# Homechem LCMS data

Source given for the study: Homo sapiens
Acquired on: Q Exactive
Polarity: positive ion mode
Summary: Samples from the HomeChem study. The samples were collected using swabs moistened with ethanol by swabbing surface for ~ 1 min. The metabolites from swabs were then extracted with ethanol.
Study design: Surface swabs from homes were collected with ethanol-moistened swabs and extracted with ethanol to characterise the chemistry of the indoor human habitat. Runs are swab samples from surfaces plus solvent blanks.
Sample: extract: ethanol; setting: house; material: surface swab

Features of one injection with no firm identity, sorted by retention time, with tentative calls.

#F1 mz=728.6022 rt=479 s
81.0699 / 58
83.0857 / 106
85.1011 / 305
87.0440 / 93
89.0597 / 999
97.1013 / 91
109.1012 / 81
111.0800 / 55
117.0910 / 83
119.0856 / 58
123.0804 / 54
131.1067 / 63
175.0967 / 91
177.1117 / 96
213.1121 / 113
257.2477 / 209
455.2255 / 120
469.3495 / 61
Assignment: Ion formula probably C42H82NO8+.
Fragment ions: m/z 257.2477 C16H33O2+; m/z 213.1121 C11H17O4+; m/z 175.0967 C8H15O4+; m/z 131.1067 C7H15O2+; m/z 119.0856 C9H11+; m/z 117.0910 C6H13O2+; m/z 111.0800 C7H11O+; m/z 109.1012 C8H13+; m/z 97.1013 C7H13+; m/z 87.0440 C4H7O2+; m/z 85.1011 C6H13+; m/z 83.0857 C6H11+; m/z 81.0699 C6H9+

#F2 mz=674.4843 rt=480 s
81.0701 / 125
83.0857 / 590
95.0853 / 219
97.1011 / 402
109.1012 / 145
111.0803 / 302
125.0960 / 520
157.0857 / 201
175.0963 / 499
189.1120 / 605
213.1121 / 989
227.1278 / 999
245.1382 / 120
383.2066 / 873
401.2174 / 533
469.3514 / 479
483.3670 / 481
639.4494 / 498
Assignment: Ion formula probably C36H68NO10+.
Fragment ions: m/z 483.3670 C28H51O6+; m/z 469.3514 C27H49O6+; m/z 401.2174 C20H33O8+; m/z 245.1382 C12H21O5+; m/z 227.1278 C12H19O4+; m/z 213.1121 C11H17O4+; m/z 189.1120 C9H17O4+; m/z 175.0963 C8H15O4+; m/z 157.0857 C8H13O3+; m/z 111.0803 C7H11O+; m/z 109.1012 C8H13+; m/z 97.1011 C7H13+; m/z 95.0853 C7H11+; m/z 83.0857 C6H11+; m/z 81.0701 C6H9+

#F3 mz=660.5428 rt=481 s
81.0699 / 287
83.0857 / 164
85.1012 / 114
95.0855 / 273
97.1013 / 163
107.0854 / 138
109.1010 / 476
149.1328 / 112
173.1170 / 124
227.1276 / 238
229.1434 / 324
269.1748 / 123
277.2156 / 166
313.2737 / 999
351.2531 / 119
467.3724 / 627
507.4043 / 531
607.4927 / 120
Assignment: Ion formula probably C37H74NO8+. Another ion of the same compound would help confirm this.
Fragment ions: m/z 607.4927 C37H67O6+ (2 H2O + NH3 lost); m/z 351.2531 C21H35O4+; m/z 313.2737 C19H37O3+; m/z 277.2156 C18H29O2+; m/z 269.1748 C15H25O4+; m/z 229.1434 C12H21O4+; m/z 227.1276 C12H19O4+; m/z 173.1170 C9H17O3+; m/z 149.1328 C11H17+; m/z 109.1010 C8H13+; m/z 107.0854 C8H11+; m/z 97.1013 C7H13+; m/z 95.0855 C7H11+; m/z 85.1012 C6H13+; m/z 83.0857 C6H11+; m/z 81.0699 C6H9+

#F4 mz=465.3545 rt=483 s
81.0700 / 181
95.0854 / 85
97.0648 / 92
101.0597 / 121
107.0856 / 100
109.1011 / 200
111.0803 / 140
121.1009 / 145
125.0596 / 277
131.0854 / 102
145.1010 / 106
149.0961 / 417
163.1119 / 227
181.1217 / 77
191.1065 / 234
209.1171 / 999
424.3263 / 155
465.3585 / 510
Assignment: Tentative formulas, best first: C23H49N2O7+ (score 0.11, explains 100%). By mass alone: 163.1119 C11H15O+, 149.0961 C10H13O+, 145.1010 C11H13+, 131.0854 C10H11+, 125.0596 C7H9O2+, 111.0803 C7H11O+, 109.1011 C8H13+, 107.0856 C8H11+, 101.0597 C5H9O2+, 97.0648 C6H9O+, 95.0854 C7H11+, 81.0700 C6H9+.

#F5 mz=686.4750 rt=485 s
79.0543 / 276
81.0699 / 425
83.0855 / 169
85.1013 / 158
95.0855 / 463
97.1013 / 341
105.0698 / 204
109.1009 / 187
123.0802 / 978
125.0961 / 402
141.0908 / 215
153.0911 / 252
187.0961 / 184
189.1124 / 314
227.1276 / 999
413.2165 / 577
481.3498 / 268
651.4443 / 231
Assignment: Tentative formulas, best first: C37H69NO8P+ (score 0.82, explains 91%). Top candidate: [M+H]+ of C37H68NO8P. If C37H69NO8P+: assigned ions: 227.1276 C12H19O4+, 189.1124 C9H17O4+, 187.0961 C9H15O4+, 153.0911 C9H13O2+, 141.0908 C8H13O2+, 109.1009 C8H13+, 105.0698 C8H9+, 97.1013 C7H13+, 95.0855 C7H11+, 85.1013 C6H13+, 83.0855 C6H11+, 81.0699 C6H9+, 79.0543 C6H7+.

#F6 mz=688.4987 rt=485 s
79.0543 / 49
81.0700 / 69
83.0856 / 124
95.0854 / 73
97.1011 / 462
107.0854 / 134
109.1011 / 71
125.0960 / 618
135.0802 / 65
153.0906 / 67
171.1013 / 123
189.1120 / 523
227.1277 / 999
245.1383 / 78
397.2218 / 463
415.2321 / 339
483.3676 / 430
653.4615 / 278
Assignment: Ion formula probably C37H70NO10+.
Fragment ions: m/z 653.4615 C37H65O9+ (H2O + NH3 lost); m/z 483.3676 C28H51O6+; m/z 415.2321 C21H35O8+; m/z 245.1383 C12H21O5+; m/z 227.1277 C12H19O4+; m/z 189.1120 C9H17O4+; m/z 171.1013 C9H15O3+; m/z 153.0906 C9H13O2+; m/z 109.1011 C8H13+; m/z 107.0854 C8H11+; m/z 97.1011 C7H13+; m/z 95.0854 C7H11+; m/z 83.0856 C6H11+; m/z 81.0700 C6H9+; m/z 79.0543 C6H7+

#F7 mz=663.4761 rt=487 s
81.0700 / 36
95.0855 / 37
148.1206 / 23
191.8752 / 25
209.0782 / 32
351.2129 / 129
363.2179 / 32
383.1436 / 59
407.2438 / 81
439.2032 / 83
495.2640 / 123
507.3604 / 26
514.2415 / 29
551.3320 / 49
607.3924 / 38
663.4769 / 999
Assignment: By mass alone: 95.0855 C7H11+, 81.0700 C6H9+.

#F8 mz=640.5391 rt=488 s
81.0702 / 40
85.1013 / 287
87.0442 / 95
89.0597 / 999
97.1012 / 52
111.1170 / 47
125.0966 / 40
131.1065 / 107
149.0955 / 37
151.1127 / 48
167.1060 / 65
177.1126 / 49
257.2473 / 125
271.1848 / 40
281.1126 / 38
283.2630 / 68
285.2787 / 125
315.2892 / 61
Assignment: Ion C34H74NO9+, likely [M+NH4]+ of C34H70O9; structure open. Likely class: Organooxygen compounds.
Possible structures for C34H70O9 [M+NH4]+ (probability): CCCCCCCCCCCCOCC(C)OCC(C)OCC(C)OCC(C)OCC(C)OCC(C)OCCOCCO, p=0.10; not listed, p=0.90
Fragment ions: m/z 315.2892 C19H39O3+; m/z 285.2787 C18H37O2+; m/z 283.2630 C18H35O2+; m/z 257.2473 C16H33O2+; m/z 167.1060 C10H15O2+; m/z 131.1065 C7H15O2+; m/z 111.1170 C8H15+; m/z 97.1012 C7H13+; m/z 87.0442 C4H7O2+; m/z 85.1013 C6H13+
